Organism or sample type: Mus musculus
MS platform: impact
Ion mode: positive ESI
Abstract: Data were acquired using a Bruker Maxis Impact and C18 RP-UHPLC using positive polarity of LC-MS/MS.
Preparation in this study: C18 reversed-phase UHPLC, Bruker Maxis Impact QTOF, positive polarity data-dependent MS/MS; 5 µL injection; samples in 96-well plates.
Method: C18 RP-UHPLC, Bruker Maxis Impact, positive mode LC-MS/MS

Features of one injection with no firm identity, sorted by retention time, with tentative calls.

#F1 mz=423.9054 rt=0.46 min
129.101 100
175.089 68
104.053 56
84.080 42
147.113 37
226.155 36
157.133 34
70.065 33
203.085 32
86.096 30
Small ions: 157.133 C8H17N2O+, 86.096 C5H12N+, 84.080 C5H10N+, 70.065 C4H8N+. Often a marker: 86.096 (leucine or isoleucine immonium), 84.080 (lysine or pipecolate immonium), 70.065 (proline immonium); isomers are possible.

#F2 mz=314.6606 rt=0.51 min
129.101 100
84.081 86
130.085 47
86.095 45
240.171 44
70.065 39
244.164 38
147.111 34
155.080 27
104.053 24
Small ions: 84.081 C5H10N+, 70.065 C4H8N+. Often a marker: 84.081 (lysine or pipecolate immonium), 70.065 (proline immonium); isomers are possible.

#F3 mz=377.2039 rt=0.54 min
171.075 100 C7H11N2O3+
120.080 68 C8H10N+
116.069 48 C5H10NO2+
189.121 30
161.092 26 C6H13N2O3+
129.102 25 C6H13N2O+
145.096 22 C6H13N2O2+
173.092 15 C7H13N2O3+
118.085 14
216.095 13
C15H29N4O7+; most likely C15H28N4O7 as [M+H]+. No structure assigned. A better scan would help confirm this. (p = 0.90).
Candidates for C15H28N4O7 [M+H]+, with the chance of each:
- CC(NC(=O)C(NC(=O)C(N)CO)C(C)O)C(=O)NC(C(=O)O)C(C)C (in silico) 0.16
- none of these 0.84

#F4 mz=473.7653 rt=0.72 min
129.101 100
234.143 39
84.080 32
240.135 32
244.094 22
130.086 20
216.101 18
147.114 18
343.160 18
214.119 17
Small ions: 130.086 C6H12NO2+, 84.080 C5H10N+. Often a marker: 84.080 (lysine or pipecolate immonium); isomers are possible.

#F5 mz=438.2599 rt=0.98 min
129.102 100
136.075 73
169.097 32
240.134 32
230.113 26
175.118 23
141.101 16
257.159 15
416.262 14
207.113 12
Small ions: 141.101 C7H13N2O+, 136.075 C8H10NO+, 129.102 C6H13N2O+. Often a marker: 136.075 (tyrosine immonium); isomers are possible.

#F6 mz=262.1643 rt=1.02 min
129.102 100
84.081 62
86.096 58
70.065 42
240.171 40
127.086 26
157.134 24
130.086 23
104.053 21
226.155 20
Small ions: 130.086 C6H12NO2+, 129.102 C6H13N2O+, 127.086 C6H11N2O+, 86.096 C5H12N+, 84.081 C5H10N+, 70.065 C4H8N+. Often a marker: 86.096 (leucine or isoleucine immonium), 84.081 (lysine or pipecolate immonium), 70.065 (proline immonium); isomers are possible.

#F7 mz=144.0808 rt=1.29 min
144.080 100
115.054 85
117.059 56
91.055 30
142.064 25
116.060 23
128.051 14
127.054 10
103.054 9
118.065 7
Composition C10H10N+; not identified further.

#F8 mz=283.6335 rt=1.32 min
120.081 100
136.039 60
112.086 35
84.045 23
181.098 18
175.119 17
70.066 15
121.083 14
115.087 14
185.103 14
No confident match or formula.

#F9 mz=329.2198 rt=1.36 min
258.182 100
144.102 66 C7H14NO2+
161.129 65 C7H17N2O2+
155.081 35 C7H11N2O2+
127.087 26 C6H11N2O+
175.090 25
84.044 21 C4H6NO+
104.053 20
102.055 18 C4H8NO2+
173.092 16 C7H13N2O3+
C15H29N4O4+; most likely C15H28N4O4 as [M+H]+. No structure assigned. (p = 0.85).
Candidates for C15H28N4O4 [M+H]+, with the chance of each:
- COC(=O)C(CCCCN)NC(=O)C1CCCN1C(=O)C(C)N (in silico) 0.21
- none of these 0.79

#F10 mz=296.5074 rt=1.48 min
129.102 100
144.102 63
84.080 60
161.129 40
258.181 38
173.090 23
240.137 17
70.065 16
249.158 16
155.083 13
Small ions: 84.080 C5H10N+, 70.065 C4H8N+. Often a marker: 84.080 (lysine or pipecolate immonium), 70.065 (proline immonium); isomers are possible.

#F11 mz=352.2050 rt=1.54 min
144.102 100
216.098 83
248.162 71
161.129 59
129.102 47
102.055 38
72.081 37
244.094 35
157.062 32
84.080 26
Small ions: 102.055 C4H8NO2+, 84.080 C5H10N+, 72.081 C4H10N+. Often a marker: 84.080 (lysine or pipecolate immonium); isomers are possible.

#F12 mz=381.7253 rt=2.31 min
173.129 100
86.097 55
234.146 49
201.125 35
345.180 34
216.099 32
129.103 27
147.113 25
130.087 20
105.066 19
Small ions: 86.097 C5H12N+. Often a marker: 86.097 (leucine or isoleucine immonium); isomers are possible.

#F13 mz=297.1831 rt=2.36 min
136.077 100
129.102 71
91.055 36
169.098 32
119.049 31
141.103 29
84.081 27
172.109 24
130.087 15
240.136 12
Small ions: 91.055 C7H7+. Often a marker: 91.055 (benzyl or tropylium); isomers are possible.

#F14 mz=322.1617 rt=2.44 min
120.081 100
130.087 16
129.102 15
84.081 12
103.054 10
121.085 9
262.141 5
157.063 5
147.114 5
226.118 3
Small ions: 129.102 C6H13N2O+, 103.054 C8H7+, 84.081 C5H10N+.

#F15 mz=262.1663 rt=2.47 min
120.081 100 C8H10N+
129.103 30
84.081 28 C5H10N+
116.071 21 C5H10NO2+
130.088 20
86.098 16
240.172 14
103.053 13 C8H7+
147.113 11
127.086 10
C12H24NO5+; most likely C12H23NO5 as [M+H]+. No structure assigned. A better scan would help confirm this. (p = 0.73)

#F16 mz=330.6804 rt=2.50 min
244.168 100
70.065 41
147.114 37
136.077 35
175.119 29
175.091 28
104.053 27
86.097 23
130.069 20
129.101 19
Small ions: 70.065 C4H8N+. Often a marker: 70.065 (proline immonium); isomers are possible.

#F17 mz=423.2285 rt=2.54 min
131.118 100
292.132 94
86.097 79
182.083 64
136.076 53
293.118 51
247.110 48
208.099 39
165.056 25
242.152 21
Small ions: 86.097 C5H12N+. Often a marker: 86.097 (leucine or isoleucine immonium); isomers are possible.

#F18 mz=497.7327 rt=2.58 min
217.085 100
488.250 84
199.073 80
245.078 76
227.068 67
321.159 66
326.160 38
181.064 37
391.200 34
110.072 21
No annotation.

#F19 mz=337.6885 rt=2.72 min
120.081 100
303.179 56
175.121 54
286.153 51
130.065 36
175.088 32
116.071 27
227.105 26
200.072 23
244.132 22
Unassigned.

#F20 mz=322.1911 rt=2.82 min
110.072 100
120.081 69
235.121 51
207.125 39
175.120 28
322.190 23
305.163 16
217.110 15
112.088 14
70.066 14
Losses from the precursor: NH3 to 305.163. Small ions: 70.066 C4H8N+.

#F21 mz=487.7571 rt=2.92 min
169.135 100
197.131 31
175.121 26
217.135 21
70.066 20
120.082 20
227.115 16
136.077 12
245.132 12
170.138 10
Unknown.

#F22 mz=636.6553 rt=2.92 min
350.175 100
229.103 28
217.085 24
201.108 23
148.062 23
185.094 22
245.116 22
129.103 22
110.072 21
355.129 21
No annotation.

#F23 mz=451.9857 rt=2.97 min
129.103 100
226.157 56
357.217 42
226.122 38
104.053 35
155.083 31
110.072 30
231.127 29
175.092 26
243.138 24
No confident match or formula.

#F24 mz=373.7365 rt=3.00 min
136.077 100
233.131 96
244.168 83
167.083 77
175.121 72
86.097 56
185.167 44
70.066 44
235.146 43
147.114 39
Small ions: 86.097 C5H12N+. Often a marker: 86.097 (leucine or isoleucine immonium); isomers are possible.

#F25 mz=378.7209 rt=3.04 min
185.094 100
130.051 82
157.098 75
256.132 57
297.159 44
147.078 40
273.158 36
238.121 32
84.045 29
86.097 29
Small ions: 86.097 C5H12N+, 84.045 C4H6NO+. Often a marker: 86.097 (leucine or isoleucine immonium), 84.045 (glutamate or glutamine fragment); isomers are possible.

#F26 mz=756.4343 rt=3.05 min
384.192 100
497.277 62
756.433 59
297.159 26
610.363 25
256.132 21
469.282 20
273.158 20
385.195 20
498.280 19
No annotation.

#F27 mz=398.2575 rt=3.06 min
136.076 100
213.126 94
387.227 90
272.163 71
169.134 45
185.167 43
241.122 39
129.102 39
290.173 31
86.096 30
Small ions: 129.102 C6H13N2O+, 86.096 C5H12N+. Often a marker: 86.096 (leucine or isoleucine immonium); isomers are possible.

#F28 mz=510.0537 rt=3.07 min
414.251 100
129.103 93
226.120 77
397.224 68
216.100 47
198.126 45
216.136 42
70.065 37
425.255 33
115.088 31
Small ions: 70.065 C4H8N+. Often a marker: 70.065 (proline immonium); isomers are possible.

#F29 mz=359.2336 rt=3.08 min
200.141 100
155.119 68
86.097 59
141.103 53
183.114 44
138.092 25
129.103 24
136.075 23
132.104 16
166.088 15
Small ions: 136.075 C8H10NO+. Often a marker: 136.075 (tyrosine immonium); isomers are possible.

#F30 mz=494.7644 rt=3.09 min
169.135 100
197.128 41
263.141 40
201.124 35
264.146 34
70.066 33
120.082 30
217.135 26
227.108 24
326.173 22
No annotation.
